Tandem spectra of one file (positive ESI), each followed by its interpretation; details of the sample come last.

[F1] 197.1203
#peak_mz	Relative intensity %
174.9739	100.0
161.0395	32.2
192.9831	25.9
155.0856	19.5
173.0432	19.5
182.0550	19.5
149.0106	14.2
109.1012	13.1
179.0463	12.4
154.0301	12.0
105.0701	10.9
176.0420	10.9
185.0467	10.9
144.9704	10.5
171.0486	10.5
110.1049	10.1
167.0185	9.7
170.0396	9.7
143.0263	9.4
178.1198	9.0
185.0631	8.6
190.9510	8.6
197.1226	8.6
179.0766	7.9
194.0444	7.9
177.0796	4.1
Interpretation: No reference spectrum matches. No formula scored well. Low-mass fragments fit 155.0856 C12H11+. It comes off at 8.9 min.

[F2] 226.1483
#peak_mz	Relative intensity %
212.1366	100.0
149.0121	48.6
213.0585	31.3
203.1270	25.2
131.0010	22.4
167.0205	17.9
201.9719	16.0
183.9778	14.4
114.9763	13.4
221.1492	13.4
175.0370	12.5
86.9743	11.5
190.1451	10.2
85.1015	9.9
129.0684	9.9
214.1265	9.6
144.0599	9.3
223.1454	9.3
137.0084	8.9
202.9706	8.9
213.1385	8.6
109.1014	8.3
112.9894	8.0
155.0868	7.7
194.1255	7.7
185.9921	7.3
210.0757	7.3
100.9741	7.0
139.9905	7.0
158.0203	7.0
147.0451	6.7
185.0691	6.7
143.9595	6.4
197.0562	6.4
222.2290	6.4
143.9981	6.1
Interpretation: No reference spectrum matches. No formula scored well. It comes off at 9.3 min.

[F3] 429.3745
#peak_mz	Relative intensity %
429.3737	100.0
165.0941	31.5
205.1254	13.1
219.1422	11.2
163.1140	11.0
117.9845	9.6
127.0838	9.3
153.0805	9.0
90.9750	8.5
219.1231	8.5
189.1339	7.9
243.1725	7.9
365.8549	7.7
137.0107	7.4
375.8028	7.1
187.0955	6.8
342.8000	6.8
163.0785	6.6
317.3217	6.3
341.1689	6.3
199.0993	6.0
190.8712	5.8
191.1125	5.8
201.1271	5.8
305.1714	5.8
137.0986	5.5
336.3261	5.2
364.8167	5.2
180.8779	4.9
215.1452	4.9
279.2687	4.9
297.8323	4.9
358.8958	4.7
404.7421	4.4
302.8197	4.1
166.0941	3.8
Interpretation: Composition C29H49O2+; not identified further. This scan alone may not settle the call. It comes off at 12.6 min.

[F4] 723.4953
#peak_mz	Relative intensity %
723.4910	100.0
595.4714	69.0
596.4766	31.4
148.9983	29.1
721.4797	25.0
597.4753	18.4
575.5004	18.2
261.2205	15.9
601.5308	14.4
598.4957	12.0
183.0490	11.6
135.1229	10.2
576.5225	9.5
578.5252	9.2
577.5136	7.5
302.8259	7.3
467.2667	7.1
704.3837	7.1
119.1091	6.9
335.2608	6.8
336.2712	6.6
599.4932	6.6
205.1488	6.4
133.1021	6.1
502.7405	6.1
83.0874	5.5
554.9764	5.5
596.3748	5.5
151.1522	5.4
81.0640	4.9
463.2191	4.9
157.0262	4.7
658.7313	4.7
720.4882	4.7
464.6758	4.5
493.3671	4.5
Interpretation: [M+Na]+ of C39H73O8P; a weak lead is 1-palmitoyl-2-linoleoyl-glycero-3-phosphoethanol, CCCCCC=CCC=CCCCCCCCC(=O)OC(COC(=O)CCCCCCCCCCCCCCC)COP(=O)(O)OCC or something close to it. This scan alone may not settle the call. It comes off at 13.4 min.
Peaks:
  723.4910 precursor
  493.3671 C26H54O6P+
  133.1021 C10H13+
Ranked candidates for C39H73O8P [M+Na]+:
  1-palmitoyl-2-linoleoyl-glycero-3-phosphoethanol, CCCCCC=CCC=CCCCCCCCC(=O)OC(COC(=O)CCCCCCCCCCCCCCC)COP(=O)(O)OCC: 11%
  CCCCC=CCC=CCCCCCCCC(=O)OC(COC(=O)CCCCCCCCCCCCCCCC)COP(=O)(O)OCC: 7%
  CCCCCC=CCC=CCCCCCCCC(=O)OC(COC(=O)C(C)CCCCCCCCCCCCC)COP(=O)(O)OCC: 7%
  CCCC=CCC=CCCCCCCCC(=O)OC(COC(=O)CCCCCCCCCCCCCCCCC)COP(=O)(O)OCC: 6%
  something else: 69%

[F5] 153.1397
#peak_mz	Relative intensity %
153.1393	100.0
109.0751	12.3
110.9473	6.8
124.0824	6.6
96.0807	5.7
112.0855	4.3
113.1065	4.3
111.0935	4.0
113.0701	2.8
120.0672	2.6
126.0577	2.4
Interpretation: Ion formula probably C9H17N2+. This scan alone may not settle the call. It comes off at 14.6 min.

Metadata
Organism or sample type: Citrus sinensis
Instrument: maXis 4G
Preparation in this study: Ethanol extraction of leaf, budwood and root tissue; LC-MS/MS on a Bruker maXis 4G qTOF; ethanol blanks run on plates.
Sample metadata: disease rating: 1; strain: Hamlin scion; extract: ethanol; material: Budwood; genotype: rootstock Swingle; setting: orchard grove
Project: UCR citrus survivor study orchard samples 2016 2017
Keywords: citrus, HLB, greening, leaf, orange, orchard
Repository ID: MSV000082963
